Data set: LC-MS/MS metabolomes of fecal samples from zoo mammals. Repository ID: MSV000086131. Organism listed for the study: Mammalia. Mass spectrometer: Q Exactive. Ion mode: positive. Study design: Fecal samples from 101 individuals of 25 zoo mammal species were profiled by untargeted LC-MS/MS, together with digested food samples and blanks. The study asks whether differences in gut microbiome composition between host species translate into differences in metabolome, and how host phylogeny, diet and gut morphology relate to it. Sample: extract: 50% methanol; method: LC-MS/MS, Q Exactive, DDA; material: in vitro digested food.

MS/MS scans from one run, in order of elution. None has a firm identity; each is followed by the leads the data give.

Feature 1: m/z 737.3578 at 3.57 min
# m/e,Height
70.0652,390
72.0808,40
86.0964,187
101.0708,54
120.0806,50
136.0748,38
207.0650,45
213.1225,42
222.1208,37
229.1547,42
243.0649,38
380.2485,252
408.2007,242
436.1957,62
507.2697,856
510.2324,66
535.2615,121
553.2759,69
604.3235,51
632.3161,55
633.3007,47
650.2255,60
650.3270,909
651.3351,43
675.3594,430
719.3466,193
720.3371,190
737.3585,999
Likely formula C34H50N8O9 ([M+Na]+, ion C34H50N8NaO9+). Likely class: Polypeptides. Another ion of the same compound would help confirm this.
Peak formulas, by exact mass: 70.0652 = C4H8N+ | 72.0808 = C4H10N+ | 86.0964 = C5H12N+ | 101.0708 = C4H9N2O+ | 120.0806 = C8H10N+ | 136.0748 = C8H10NO+ | 213.1225 = C10H17N2O3+ | 222.1208 = C9H17N3NaO2+ | 229.1547 = C11H21N2O3+ | 632.3161 = C31H43N7NaO6+ | 650.3270 = C31H45N7NaO7+ | 675.3594 = C33H48N8NaO6+ | 719.3466 = C34H48N8NaO8+ | 737.3585 = precursor

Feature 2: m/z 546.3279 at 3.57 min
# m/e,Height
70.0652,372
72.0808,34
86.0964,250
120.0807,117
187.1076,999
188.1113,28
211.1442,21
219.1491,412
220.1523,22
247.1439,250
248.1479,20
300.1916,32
Likely formula C28H43N5O6 ([M+H]+, ion C28H44N5O6+). Likely class: Polypeptides.
Peak formulas, by exact mass: 70.0652 = C4H8N+ | 86.0964 = C5H12N+ | 120.0807 = C8H10N+ | 187.1076 = C8H15N2O3+ | 219.1491 = C13H19N2O+ | 247.1439 = C14H19N2O2+

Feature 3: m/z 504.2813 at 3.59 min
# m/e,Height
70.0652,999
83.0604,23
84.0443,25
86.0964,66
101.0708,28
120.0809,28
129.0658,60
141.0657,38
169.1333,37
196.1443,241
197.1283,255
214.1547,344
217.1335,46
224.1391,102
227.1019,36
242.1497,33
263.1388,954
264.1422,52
Ion formula probably C25H38N5O6+.
Peak formulas, by exact mass: 70.0652 = C4H8N+ | 86.0964 = C5H12N+ | 129.0658 = C5H9N2O2+ | 196.1443 = C10H18N3O+ | 197.1283 = C10H17N2O2+ | 214.1547 = C10H20N3O2+ | 217.1335 = C13H17N2O+ | 224.1391 = C11H18N3O2+ | 263.1388 = C14H19N2O3+

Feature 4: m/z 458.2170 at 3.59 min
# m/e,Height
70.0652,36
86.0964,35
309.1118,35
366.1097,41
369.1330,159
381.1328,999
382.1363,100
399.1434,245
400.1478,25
Formula candidates: C25H32NO7+ (71% of fragment height). If C25H32NO7+: peaks explained: 399.1434 C22H23O7+, 381.1328 C22H21O6+, 369.1330 C21H21O6+. Neutral losses: C3H9N to 399.1434.

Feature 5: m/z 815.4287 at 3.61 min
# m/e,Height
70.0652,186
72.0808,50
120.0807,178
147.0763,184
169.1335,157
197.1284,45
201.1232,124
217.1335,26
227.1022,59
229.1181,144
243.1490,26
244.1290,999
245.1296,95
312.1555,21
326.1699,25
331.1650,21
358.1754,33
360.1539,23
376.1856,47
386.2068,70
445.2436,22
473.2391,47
Low-mass fragments fit 169.1335 C9H17N2O+, 147.0763 C5H11N2O3+, 120.0807 C8H10N+, 72.0808 C4H10N+, 70.0652 C4H8N+.

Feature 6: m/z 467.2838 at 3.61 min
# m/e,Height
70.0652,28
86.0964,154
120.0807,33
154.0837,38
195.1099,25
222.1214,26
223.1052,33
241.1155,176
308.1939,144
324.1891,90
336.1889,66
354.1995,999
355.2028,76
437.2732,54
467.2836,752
Ion formula probably C21H40N4NaO6+.
Peak formulas, by exact mass: 86.0964 = C5H12N+ | 241.1155 = C9H18N2NaO4+ | 308.1939 = C14H27N3NaO3+ | 324.1891 = C14H27N3NaO4+ | 336.1889 = C15H27N3NaO4+ | 354.1995 = C15H29N3NaO5+ | 437.2732 = C20H38N4NaO5+ | 467.2836 = precursor

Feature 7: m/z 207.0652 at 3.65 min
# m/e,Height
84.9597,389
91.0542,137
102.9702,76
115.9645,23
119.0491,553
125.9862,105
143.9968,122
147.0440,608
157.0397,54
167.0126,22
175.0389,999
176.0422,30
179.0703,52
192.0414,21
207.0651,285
Tentatively Sinapic acid, COc1cc(C=CC(=O)O)cc(OC)c1O (C11H12O5, [M+H-H2O]+).
Peak formulas, by exact mass: 91.0542 = C7H7+ | 119.0491 = C8H7O+ | 147.0440 = C9H7O2+ | 175.0389 = C10H7O3+ | 179.0703 = C10H11O3+ | 207.0651 = precursor
Chance of each structure for C11H12O5 [M+H-H2O]+: Sinapic acid, COc1cc(C=CC(=O)O)cc(OC)c1O: 54% | not listed: 46%

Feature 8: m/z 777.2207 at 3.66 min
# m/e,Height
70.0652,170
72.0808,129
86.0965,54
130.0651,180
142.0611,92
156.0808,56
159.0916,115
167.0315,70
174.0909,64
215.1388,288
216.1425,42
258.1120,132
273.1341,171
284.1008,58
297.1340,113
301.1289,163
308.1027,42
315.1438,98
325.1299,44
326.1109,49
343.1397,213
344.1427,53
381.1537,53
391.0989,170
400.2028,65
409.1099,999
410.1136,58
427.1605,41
Low-mass fragments fit 159.0916 C10H11N2+, 156.0808 C11H10N+, 142.0611 C5H8N3O2+, 130.0651 C9H8N+, 86.0965 C5H12N+, 72.0808 C4H10N+, 70.0652 C4H8N+.

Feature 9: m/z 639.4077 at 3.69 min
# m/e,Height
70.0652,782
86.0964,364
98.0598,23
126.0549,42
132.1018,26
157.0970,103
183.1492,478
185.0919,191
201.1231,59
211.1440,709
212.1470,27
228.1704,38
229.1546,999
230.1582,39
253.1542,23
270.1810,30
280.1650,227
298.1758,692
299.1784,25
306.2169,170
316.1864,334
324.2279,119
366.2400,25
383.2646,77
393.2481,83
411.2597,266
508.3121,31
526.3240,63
Likely formula C31H54N6O8 ([M+H]+, ion C31H55N6O8+). Likely class: Polypeptides.
Peak formulas, by exact mass: 70.0652 = C4H8N+ | 86.0964 = C5H12N+ | 126.0549 = C6H8NO2+ | 157.0970 = C7H13N2O2+ | 183.1492 = C10H19N2O+ | 185.0919 = C8H13N2O3+ | 201.1231 = C9H17N2O3+ | 211.1440 = C11H19N2O2+ | 229.1546 = C11H21N2O3+ | 280.1650 = C14H22N3O3+ | 298.1758 = C14H24N3O4+ | 306.2169 = C17H28N3O2+ | 316.1864 = C14H26N3O5+ | 324.2279 = C17H30N3O3+ | 411.2597 = C20H35N4O5+ | 526.3240 = C25H44N5O7+

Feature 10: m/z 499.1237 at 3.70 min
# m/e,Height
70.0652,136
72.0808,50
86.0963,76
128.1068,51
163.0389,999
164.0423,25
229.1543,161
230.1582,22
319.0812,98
Low-mass fragments fit 128.1068 C7H14NO+, 86.0963 C5H12N+, 70.0652 C4H8N+.

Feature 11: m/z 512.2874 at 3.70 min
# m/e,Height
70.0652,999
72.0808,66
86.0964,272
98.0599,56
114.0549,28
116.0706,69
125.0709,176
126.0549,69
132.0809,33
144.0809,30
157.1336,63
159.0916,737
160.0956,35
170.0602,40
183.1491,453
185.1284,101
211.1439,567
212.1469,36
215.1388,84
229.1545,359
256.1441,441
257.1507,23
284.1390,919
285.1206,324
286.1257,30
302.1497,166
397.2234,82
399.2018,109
Formula candidates: C27H38N5O5+ (94% of fragment height). Low-mass fragments fit 159.0916 C10H11N2+, 157.1336 C8H17N2O+, 126.0549 C6H8NO2+, 125.0709 C6H9N2O+, 116.0706 C5H10NO2+, 98.0599 C5H8NO+, 86.0964 C5H12N+, 72.0808 C4H10N+, 70.0652 C4H8N+.

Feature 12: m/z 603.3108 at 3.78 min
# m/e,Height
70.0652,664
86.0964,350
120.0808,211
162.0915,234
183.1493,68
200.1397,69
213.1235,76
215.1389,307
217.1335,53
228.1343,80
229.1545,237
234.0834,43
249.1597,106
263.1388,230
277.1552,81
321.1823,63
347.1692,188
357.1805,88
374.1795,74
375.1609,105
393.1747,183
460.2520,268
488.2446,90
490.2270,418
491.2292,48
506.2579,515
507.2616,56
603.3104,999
Low-mass fragments fit 120.0808 C8H10N+, 86.0964 C5H12N+, 70.0652 C4H8N+.

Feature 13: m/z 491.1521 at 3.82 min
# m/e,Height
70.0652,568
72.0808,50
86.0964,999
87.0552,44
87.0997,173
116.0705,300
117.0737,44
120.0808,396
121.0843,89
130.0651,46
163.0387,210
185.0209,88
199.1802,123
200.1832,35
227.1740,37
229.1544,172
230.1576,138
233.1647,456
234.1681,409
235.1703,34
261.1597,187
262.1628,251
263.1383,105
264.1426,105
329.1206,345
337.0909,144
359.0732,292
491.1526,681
Low-mass fragments fit 120.0808 C8H10N+, 116.0705 C5H10NO2+, 86.0964 C5H12N+, 72.0808 C4H10N+, 70.0652 C4H8N+.

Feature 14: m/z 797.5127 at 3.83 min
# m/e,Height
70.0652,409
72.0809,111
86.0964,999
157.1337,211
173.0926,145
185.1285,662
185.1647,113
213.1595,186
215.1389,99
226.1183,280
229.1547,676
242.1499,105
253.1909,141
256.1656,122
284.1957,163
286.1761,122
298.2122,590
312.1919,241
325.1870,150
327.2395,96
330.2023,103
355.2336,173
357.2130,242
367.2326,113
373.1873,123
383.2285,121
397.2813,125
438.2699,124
Likely formula C38H68N8O10 ([M+H]+, ion C38H69N8O10+).
Peak formulas, by exact mass: 70.0652 = C4H8N+ | 72.0809 = C4H10N+ | 86.0964 = C5H12N+ | 157.1337 = C8H17N2O+ | 173.0926 = C7H13N2O3+ | 185.1285 = C9H17N2O2+ | 185.1647 = C10H21N2O+ | 213.1595 = C11H21N2O2+ | 215.1389 = C10H19N2O3+ | 226.1183 = C10H16N3O3+ | 229.1547 = C11H21N2O3+ | 242.1499 = C11H20N3O3+ | 253.1909 = C14H25N2O2+ | 256.1656 = C12H22N3O3+ | 286.1761 = C13H24N3O4+ | 298.2122 = C15H28N3O3+ | 325.1870 = C15H25N4O4+ | 327.2395 = C16H31N4O3+ | 330.2023 = C15H28N3O5+

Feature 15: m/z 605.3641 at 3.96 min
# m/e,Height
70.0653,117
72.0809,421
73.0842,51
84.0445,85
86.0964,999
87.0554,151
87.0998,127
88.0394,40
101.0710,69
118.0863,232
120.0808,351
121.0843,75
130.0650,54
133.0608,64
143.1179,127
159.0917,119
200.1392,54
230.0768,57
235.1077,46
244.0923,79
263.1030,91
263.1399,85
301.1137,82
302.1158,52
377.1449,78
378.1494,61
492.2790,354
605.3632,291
Likely formula C28H50N6O7 ([M+Na]+, ion C28H50N6NaO7+). Another ion of the same compound would help confirm this.
Peak formulas, by exact mass: 70.0653 = C4H8N+ | 72.0809 = C4H10N+ | 84.0445 = C4H6NO+ | 86.0964 = C5H12N+ | 87.0554 = C3H7N2O+ | 88.0394 = C3H6NO2+ | 101.0710 = C4H9N2O+ | 118.0863 = C5H12NO2+ | 120.0808 = C8H10N+ | 130.0650 = C9H8N+ | 133.0608 = C4H9N2O3+ | 143.1179 = C7H15N2O+ | 159.0917 = C10H11N2+ | 200.1392 = C9H18N3O2+ | 230.0768 = C8H12N3O5+ | 235.1077 = C12H15N2O3+ | 244.0923 = C9H14N3O5+ | 301.1137 = C11H17N4O6+ | 492.2790 = C22H39N5NaO6+ | 605.3632 = precursor

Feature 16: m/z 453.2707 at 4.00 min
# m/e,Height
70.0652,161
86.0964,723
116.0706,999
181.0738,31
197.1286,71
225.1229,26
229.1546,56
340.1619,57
Likely formula C22H36N4O6 ([M+H]+, ion C22H37N4O6+).
Peak formulas, by exact mass: 70.0652 = C4H8N+ | 86.0964 = C5H12N+ | 116.0706 = C5H10NO2+ | 197.1286 = C10H17N2O2+ | 229.1546 = C11H21N2O3+

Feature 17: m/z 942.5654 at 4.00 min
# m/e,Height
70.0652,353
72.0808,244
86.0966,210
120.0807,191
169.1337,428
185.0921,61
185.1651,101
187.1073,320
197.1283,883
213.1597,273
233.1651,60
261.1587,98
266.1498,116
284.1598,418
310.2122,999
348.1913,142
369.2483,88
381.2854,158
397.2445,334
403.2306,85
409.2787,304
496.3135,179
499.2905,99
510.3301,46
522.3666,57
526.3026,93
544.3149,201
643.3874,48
Low-mass fragments fit 169.1337 C9H17N2O+, 120.0807 C8H10N+, 86.0966 C5H12N+, 72.0808 C4H10N+, 70.0652 C4H8N+.

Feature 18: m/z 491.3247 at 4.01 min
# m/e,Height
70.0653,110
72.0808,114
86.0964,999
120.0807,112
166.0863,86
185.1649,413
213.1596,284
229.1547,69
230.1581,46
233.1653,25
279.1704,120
Tentatively CC(C)CC(N)C(=O)NC(CC(C)C)C(=O)NC(C(=O)NC(Cc1ccccc1)C(=O)O)C(C)C or a related isomer (C26H42N4O5, [M+H]+). Likely class: Polypeptides.
Peak formulas, by exact mass: 70.0653 = C4H8N+ | 72.0808 = C4H10N+ | 86.0964 = C5H12N+ | 120.0807 = C8H10N+ | 166.0863 = C9H12NO2+ | 185.1649 = C10H21N2O+ | 213.1596 = C11H21N2O2+ | 229.1547 = C11H21N2O3+ | 279.1704 = C15H23N2O3+

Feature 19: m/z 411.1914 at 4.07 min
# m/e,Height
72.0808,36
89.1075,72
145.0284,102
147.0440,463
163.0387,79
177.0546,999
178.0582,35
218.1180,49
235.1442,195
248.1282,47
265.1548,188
[M+H]+ of C23H26N2O5, probably COc1cc(C=CC(=O)NCCCCNC(=O)C=Cc2ccc(O)cc2)ccc1O. Likely class: Cinnamic acids and derivatives.
Peak formulas, by exact mass: 89.1075 = C4H13N2+ | 145.0284 = C9H5O2+ | 147.0440 = C9H7O2+ coumaroyl acylium | 163.0387 = C9H7O3+ caffeoyl acylium | 177.0546 = C10H9O3+ feruloyl acylium | 218.1180 = C13H16NO2+ | 235.1442 = C13H19N2O2+ | 248.1282 = C14H18NO3+ | 265.1548 = C14H21N2O3+
Chance of each structure for C23H26N2O5 [M+H]+: COc1cc(C=CC(=O)NCCCCNC(=O)C=Cc2ccc(O)cc2)ccc1O: 71% | Coumaroyl feruloylputrescine, COc1cc(C=CC(=O)N(CCCCN)C(=O)C=Cc2ccc(O)cc2)ccc1O: 4% | not listed: 25%
